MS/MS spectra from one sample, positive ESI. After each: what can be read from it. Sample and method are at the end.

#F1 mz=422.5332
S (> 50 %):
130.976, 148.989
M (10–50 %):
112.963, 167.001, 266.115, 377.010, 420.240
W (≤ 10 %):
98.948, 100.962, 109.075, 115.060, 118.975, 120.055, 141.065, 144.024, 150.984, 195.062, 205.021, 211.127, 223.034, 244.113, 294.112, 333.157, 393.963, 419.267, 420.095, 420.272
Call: Likely inorganic or metal-containing ion. Confidence 0.80. Observed at 4.4 min.

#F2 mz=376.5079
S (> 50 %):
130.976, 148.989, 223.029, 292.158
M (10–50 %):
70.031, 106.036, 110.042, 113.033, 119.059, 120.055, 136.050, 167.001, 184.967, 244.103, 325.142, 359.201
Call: Likely inorganic or metal-containing ion. This scan alone may not settle the call. Confidence 0.78. Observed at 4.3 min.

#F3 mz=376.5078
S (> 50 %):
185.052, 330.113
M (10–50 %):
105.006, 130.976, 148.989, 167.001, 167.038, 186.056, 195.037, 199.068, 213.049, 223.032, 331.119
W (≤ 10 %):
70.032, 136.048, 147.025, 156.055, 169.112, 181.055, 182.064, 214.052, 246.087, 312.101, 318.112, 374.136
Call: Likely inorganic or metal-containing ion. This scan alone may not settle the call. Confidence 0.78. Observed at 4.1 min.

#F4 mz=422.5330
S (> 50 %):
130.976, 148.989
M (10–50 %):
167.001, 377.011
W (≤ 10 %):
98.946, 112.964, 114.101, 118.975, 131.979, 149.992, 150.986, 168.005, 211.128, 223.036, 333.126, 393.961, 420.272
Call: Likely inorganic or metal-containing ion. Confidence 0.80. Observed at 4.3 min.

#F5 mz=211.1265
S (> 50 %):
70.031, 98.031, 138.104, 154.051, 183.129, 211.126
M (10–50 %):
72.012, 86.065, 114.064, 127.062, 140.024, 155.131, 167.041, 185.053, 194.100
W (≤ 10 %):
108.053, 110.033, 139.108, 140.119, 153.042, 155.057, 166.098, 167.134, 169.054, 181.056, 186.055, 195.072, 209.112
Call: Losses from the precursor: NH3 to 194.100. No confident formula. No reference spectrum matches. Observed at 2.8 min.

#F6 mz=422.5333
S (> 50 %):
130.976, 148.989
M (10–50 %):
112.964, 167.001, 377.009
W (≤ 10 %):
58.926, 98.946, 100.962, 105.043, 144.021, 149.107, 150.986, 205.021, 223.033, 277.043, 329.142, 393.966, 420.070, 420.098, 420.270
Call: Likely inorganic or metal-containing ion. Confidence 0.80. Observed at 4.4 min.

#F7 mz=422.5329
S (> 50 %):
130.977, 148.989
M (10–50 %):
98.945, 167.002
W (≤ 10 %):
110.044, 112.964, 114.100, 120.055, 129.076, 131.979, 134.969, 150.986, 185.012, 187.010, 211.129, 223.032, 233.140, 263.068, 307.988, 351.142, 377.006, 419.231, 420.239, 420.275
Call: Likely inorganic or metal-containing ion. Confidence 0.80. Observed at 4.3 min.

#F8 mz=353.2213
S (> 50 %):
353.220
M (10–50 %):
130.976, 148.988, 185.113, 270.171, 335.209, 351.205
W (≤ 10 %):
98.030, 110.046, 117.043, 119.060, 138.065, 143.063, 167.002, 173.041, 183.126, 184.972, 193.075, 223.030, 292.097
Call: Losses from the precursor: H2O to 335.209. Fragments with one fitting formula: 119.060 C7H7N2+. No confident formula. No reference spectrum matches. Observed at 4.1 min.

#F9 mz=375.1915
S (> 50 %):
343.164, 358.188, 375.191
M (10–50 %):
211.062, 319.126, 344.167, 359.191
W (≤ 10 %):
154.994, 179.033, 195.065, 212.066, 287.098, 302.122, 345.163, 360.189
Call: Ion formula probably C20H27N2O5+. Another ion of the same compound would help confirm this. Observed at 4.6 min.

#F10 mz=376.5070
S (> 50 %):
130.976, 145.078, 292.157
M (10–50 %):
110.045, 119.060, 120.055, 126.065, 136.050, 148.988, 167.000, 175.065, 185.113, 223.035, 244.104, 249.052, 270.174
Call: Likely inorganic or metal-containing ion. This scan alone may not settle the call. Confidence 0.78. Observed at 4.4 min.

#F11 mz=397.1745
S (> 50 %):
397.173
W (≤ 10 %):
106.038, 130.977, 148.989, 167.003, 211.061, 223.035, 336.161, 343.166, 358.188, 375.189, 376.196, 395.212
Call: Ion formula probably C20H26N2NaO5+. This scan alone may not settle the call. Observed at 4.6 min.

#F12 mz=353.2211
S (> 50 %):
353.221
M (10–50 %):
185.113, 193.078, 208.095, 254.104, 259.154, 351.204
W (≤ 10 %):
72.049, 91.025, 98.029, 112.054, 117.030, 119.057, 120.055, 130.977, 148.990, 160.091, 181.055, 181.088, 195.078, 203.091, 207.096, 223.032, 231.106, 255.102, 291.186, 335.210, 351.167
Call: Losses from the precursor: H2O to 335.210. Fragments with one fitting formula: 120.055 C6H6N3+. No confident formula. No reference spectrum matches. Observed at 4.1 min.

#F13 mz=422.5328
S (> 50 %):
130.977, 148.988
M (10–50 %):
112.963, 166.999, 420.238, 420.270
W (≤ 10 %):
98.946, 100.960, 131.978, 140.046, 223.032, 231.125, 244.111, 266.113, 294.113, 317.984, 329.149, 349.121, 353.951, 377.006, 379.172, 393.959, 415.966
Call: Likely inorganic or metal-containing ion. Confidence 0.80. Observed at 4.4 min.

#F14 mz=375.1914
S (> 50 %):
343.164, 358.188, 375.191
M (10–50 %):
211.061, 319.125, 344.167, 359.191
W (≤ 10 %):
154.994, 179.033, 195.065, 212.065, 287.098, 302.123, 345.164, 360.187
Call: Ion formula probably C20H27N2O5+. Another ion of the same compound would help confirm this. Observed at 4.6 min.

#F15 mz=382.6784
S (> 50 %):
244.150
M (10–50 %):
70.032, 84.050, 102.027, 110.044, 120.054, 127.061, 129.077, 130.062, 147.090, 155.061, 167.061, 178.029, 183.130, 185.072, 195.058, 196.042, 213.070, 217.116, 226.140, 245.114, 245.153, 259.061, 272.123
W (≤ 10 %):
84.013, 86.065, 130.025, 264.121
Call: Fragments with one fitting formula: 155.061 C10H7N2+. No confident formula. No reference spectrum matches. Observed at 2.5 min.

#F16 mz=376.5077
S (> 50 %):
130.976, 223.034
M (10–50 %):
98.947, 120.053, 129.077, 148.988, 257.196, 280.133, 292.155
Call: Likely inorganic or metal-containing ion. This scan alone may not settle the call. Confidence 0.78. Observed at 4.3 min.

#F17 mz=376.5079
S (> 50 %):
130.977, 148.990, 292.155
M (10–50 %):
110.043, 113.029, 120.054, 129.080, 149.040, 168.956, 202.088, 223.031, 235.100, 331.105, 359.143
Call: Likely inorganic or metal-containing ion. This scan alone may not settle the call. Confidence 0.78. Observed at 4.3 min.

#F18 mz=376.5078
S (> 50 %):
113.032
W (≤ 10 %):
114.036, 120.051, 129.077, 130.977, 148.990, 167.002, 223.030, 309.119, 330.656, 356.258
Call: Likely inorganic or metal-containing ion. This scan alone may not settle the call. Confidence 0.78. Observed at 4.2 min.

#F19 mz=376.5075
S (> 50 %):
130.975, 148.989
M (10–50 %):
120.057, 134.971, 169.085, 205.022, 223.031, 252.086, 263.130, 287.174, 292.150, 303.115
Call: Likely inorganic or metal-containing ion. This scan alone may not settle the call. Confidence 0.78. Observed at 4.3 min.

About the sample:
Study organism: Skin microbe isolates
Instrument: impact HD
Study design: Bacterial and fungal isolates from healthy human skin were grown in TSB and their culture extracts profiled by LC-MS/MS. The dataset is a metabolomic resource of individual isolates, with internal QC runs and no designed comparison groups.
Extract: SPE HLB, 100% MeOH elution
Setting: human skin isolate
Material: culture extract of skin isolate
Medium: TSB
Project: Human Skin Microbiome Isolates
